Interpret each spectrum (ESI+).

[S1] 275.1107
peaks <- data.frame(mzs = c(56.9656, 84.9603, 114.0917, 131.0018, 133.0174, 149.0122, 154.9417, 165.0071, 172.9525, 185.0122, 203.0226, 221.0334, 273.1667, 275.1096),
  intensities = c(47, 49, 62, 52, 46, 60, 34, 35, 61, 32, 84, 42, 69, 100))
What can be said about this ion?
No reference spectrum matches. No formula scored well. Small ions: 114.0917 C6H12NO+. Retention time: 175 s.

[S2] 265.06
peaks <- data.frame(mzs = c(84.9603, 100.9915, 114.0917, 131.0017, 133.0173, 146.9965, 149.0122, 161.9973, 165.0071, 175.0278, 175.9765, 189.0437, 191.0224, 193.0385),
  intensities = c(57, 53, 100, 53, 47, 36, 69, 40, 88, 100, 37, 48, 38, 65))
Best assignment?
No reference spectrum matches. No formula scored well. Small ions: 114.0917 C6H12NO+. Retention time: 175 s.

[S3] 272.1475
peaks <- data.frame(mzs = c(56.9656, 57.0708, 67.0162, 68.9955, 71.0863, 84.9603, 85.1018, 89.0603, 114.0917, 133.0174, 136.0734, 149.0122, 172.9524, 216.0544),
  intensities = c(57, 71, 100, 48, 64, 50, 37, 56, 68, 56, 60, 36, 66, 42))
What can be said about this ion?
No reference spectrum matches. No formula scored well. Small ions: 114.0917 C6H12NO+, 89.0603 C4H9O2+, 85.1018 C6H13+, 71.0863 C5H11+. Possible markers: 89.0603 (polyethylene glycol unit). Retention time: 175 s.

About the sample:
Organism or sample type: Theonella swinhoei
Mass spectrometer: Q Exactive
Preparation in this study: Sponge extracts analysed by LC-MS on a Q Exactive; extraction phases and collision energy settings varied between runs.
Project: Theonella swinhoei (white chemotype)
Accession: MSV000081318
